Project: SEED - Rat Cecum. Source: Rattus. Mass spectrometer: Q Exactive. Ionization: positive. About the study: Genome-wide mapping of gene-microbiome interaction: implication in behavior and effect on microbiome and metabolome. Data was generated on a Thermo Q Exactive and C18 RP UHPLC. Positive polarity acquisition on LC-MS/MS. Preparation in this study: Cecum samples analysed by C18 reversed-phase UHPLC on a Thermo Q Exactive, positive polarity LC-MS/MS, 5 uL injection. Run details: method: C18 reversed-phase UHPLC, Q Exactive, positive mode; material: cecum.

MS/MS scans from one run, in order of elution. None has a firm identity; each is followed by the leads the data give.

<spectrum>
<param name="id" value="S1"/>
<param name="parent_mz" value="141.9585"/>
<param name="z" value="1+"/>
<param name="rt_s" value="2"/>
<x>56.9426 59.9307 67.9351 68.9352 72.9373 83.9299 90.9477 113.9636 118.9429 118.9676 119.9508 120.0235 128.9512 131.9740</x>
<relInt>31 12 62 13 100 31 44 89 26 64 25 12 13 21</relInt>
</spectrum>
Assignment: Reads as inorganic or metal-containing ion.

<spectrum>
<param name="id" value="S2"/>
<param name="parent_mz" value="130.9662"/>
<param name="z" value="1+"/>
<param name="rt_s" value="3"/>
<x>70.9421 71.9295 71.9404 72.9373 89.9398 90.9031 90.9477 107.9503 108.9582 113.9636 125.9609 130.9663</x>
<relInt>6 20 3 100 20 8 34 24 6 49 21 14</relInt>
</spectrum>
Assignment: Reads as inorganic or metal-containing ion.

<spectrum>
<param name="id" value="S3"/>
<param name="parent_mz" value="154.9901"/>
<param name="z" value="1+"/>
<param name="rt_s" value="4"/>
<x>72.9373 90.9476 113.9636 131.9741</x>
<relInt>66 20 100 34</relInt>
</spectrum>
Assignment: Reads as inorganic or metal-containing ion.

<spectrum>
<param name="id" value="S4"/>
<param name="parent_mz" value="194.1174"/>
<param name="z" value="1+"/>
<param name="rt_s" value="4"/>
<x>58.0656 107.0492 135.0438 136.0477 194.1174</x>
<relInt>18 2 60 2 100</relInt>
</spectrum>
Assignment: [M]+ of C11H16NO2; best candidate, uncertain: (4-carboxyphenyl)methyl-trimethylazanium, C[N+](C)(C)Cc1ccc(C(=O)O)cc1.
Peak assignments: 58.0656: C3H8N+; 135.0438: C8H7O2+; 194.1174: precursor
Possible structures for C11H16NO2 [M]+ (probability): (4-carboxyphenyl)methyl-trimethylazanium, C[N+](C)(C)Cc1ccc(C(=O)O)cc1 (58%); (3-carboxyphenyl)methyl-trimethylazanium, C[N+](C)(C)Cc1cccc(C(=O)O)c1 (6%); other (36%)

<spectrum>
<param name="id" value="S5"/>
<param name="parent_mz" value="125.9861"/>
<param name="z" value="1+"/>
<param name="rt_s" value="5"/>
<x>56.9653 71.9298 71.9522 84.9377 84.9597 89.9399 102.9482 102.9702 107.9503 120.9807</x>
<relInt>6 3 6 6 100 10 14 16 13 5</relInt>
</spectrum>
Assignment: Reads as inorganic or metal-containing ion.

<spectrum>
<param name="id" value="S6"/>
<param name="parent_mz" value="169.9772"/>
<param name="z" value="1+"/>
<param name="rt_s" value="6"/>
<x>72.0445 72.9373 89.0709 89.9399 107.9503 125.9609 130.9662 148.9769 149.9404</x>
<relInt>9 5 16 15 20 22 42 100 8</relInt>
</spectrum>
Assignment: Reads as inorganic or metal-containing ion.

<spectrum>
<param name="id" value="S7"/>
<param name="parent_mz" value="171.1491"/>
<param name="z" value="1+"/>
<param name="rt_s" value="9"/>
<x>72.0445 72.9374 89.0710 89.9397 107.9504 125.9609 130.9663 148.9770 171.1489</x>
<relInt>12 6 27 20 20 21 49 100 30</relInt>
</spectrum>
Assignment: Best ion formula, uncertain: C9H19N2O+. Much of the strong signal is not assigned to this ion.

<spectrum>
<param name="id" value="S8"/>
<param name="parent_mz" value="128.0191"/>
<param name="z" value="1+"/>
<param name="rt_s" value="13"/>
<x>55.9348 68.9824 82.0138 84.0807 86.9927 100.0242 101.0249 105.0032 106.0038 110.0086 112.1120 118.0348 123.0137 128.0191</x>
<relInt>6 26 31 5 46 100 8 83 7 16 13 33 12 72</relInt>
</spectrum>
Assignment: Likely magnesium adduct ion: MgC3H6NO3+.

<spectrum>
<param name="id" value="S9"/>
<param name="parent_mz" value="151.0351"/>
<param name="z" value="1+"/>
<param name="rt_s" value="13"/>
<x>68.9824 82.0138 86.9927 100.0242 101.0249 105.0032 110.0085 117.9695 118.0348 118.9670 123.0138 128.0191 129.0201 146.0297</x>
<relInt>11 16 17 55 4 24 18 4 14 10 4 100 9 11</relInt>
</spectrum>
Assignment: Likely magnesium adduct ion: MgC5H7N2O2+. A better scan would help confirm this.

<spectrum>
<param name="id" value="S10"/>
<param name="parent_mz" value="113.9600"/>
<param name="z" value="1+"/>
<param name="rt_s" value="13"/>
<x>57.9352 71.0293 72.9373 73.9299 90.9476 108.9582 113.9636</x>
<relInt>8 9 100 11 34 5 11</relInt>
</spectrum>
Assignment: Reads as inorganic or metal-containing ion.

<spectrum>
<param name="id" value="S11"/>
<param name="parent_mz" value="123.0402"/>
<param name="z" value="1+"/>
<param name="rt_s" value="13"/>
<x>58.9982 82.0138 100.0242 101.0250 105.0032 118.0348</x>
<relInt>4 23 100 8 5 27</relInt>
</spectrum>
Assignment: Likely magnesium adduct ion: MgC4H7N2O+.

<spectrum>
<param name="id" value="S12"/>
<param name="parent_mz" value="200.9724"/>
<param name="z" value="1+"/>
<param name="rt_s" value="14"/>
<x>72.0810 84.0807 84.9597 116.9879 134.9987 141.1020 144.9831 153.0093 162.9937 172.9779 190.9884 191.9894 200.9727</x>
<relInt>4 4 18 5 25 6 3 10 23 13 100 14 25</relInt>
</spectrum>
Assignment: Likely calcium adduct ion: CaC8H3NO3+.

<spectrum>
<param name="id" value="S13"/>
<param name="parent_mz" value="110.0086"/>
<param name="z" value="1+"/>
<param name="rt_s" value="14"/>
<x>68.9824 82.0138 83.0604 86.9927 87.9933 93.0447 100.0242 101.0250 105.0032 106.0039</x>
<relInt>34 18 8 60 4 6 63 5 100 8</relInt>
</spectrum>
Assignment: Likely magnesium adduct ion: MgC3H4NO2+.

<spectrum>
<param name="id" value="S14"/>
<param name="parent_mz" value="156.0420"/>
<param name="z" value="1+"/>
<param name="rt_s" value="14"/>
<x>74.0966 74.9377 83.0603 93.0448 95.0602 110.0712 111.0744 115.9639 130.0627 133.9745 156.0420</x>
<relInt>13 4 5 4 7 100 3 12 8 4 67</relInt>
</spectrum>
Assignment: Reads as inorganic or metal-containing ion. A better scan would help confirm this.

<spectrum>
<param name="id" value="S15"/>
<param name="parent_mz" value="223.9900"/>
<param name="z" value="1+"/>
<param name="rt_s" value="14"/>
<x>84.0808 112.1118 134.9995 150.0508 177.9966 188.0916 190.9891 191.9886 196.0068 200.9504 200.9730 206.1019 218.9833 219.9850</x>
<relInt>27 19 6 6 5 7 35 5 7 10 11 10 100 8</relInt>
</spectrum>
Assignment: Reads as metal adduct ion.

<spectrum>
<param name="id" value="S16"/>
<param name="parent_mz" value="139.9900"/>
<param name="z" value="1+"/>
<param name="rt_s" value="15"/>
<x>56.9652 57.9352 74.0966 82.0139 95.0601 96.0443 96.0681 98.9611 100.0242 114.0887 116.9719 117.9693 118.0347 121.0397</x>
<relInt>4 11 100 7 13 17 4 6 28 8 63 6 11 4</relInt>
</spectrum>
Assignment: Reads as inorganic or metal-containing ion.

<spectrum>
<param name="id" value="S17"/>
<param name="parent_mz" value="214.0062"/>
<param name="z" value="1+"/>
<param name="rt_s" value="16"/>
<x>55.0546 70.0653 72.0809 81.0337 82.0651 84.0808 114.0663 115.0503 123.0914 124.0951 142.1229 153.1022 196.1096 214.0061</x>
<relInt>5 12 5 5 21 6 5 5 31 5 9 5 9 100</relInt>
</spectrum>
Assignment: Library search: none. No formula scored well.

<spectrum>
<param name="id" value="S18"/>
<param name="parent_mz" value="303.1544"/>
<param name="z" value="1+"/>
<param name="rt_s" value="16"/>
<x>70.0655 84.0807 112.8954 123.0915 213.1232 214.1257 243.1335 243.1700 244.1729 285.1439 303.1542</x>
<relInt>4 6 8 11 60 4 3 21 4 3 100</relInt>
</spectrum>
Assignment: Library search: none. Ranked ion formulas (unconfirmed): C13H23N2O6+, score 0.87. If right, neutral C13H22N2O6, [M+H]+. Under C13H23N2O6+: peaks explained: 285.1439 C13H21N2O5+, 243.1335 C11H19N2O4+, 213.1232 C10H17N2O3+, 123.0915 C7H11N2+, 84.0807 C5H10N+, 70.0655 C4H8N+. Neutral losses: C6H12O6 to 123.0915.

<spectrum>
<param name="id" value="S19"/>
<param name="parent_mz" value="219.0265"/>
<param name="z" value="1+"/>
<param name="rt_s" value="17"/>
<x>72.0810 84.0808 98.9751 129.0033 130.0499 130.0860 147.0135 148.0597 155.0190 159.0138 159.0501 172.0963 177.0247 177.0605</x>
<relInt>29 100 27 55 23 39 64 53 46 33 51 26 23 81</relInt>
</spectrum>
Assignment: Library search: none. No formula scored well. Small ions: 130.0499 C5H8NO3+.

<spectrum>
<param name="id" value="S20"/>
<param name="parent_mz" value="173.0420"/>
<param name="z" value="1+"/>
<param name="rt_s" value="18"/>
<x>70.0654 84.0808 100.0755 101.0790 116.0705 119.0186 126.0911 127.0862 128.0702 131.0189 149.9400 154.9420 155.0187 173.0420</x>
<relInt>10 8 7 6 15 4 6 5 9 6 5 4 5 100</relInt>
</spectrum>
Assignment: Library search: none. No formula scored well.

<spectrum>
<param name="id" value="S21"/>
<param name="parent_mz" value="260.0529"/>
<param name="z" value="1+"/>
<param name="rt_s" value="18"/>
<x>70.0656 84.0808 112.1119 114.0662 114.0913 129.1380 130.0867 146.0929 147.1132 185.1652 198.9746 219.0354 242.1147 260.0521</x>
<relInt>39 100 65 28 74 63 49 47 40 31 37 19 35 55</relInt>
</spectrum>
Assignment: Best ion formula, uncertain: C11H11NNaO5+. This ion alone may not settle the call. Much of the strong signal is not assigned to this ion.

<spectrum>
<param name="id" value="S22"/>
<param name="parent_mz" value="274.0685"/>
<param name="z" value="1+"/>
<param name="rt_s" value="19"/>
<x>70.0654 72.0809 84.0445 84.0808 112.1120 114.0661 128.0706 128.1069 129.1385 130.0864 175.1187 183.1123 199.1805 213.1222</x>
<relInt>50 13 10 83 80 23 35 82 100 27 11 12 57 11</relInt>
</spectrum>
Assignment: Best ion formula, uncertain: C9H17KNO6+. This ion alone may not settle the call.
Peak assignments: 70.0654: C4H8N+; 72.0809: C4H10N+; 84.0445: C4H6NO+; 84.0808: C5H10N+; 112.1120: C7H14N+; 128.0706: C6H10NO2+; 128.1069: C7H14NO+; 130.0864: C6H12NO2+

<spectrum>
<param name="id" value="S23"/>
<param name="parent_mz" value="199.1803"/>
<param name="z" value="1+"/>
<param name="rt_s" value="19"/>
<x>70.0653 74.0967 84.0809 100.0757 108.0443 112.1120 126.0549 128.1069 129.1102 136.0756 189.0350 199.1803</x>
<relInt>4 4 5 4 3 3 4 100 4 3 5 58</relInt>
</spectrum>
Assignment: Best ion formula, uncertain: C11H23N2O+.
Peak assignments: 70.0653: C4H8N+; 74.0967: C4H12N+; 84.0809: C5H10N+; 128.1069: C7H14NO+; 199.1803: precursor

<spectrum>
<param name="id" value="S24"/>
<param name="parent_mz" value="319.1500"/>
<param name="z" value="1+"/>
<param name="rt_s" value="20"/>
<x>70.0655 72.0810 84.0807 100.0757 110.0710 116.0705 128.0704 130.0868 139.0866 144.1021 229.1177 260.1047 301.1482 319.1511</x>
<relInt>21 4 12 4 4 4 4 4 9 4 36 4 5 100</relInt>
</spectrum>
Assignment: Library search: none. Ranked ion formulas (unconfirmed): C13H23N2O7+, score 0.30. Neutral losses: C6H12O6 to 139.0866, C8H13NO5 to 116.0705. Small ions: 144.1021 C7H14NO2+, 139.0866 C7H11N2O+, 128.0704 C6H10NO2+, 116.0705 C5H10NO2+, 110.0710 C5H8N3+, 100.0757 C5H10NO+, 84.0807 C5H10N+, 72.0810 C4H10N+, 70.0655 C4H8N+.

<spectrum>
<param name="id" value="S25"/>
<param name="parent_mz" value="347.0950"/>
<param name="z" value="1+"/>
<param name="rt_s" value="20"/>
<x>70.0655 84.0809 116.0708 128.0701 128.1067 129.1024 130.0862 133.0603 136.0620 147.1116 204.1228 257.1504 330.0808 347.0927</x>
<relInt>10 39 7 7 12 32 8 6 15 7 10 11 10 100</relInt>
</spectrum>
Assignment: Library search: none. No formula scored well. Small ions: 136.0620 C5H6N5+, 130.0862 C6H12NO2+, 129.1024 C6H13N2O+, 128.1067 C7H14NO+, 128.0701 C6H10NO2+, 116.0708 C5H10NO2+, 84.0809 C5H10N+, 70.0655 C4H8N+.

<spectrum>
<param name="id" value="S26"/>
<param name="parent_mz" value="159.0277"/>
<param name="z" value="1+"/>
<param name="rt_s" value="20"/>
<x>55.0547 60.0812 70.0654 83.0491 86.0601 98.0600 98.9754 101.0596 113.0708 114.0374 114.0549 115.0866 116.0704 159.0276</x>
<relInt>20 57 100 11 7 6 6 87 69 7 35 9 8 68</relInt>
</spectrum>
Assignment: Best ion formula, uncertain: C5H4N4NaO+. May be an in-source fragment. Much of the strong signal is not assigned to this ion.

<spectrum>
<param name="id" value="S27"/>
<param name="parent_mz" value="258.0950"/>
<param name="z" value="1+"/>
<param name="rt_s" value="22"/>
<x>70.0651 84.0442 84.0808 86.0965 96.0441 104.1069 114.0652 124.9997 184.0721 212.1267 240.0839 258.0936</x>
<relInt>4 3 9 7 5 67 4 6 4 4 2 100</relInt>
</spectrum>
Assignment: Best ion formula, uncertain: C9H17NNaO6+. This ion alone may not settle the call.
Peak assignments: 70.0651: C4H8N+; 84.0442: C4H6NO+; 84.0808: C5H10N+; 86.0965: C5H12N+; 96.0441: C5H6NO+; 104.1069: C5H14NO+; 258.0936: precursor

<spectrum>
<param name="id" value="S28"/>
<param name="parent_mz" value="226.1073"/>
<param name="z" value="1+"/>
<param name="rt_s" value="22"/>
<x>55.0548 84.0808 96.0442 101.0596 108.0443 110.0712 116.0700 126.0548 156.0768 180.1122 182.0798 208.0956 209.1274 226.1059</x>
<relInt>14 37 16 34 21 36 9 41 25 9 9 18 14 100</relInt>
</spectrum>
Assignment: Likely formula C11H15NO4 ([M+H]+, ion C11H16NO4+).
Peak assignments: 55.0548: C4H7+; 84.0808: C5H10N+; 96.0442: C5H6NO+; 101.0596: C5H9O2+; 108.0443: C6H6NO+; 116.0700: C5H10NO2+; 126.0548: C6H8NO2+; 226.1059: precursor

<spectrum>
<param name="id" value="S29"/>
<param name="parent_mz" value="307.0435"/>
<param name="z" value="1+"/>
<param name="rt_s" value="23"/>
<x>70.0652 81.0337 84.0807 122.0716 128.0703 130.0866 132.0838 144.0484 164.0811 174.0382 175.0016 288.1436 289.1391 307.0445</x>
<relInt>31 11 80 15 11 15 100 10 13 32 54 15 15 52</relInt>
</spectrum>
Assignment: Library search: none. No formula scored well. Neutral losses: C5H8O4 to 175.0016. Small ions: 130.0866 C6H12NO2+, 128.0703 C6H10NO2+, 122.0716 C6H8N3+, 84.0807 C5H10N+, 81.0337 C5H5O+, 70.0652 C4H8N+.
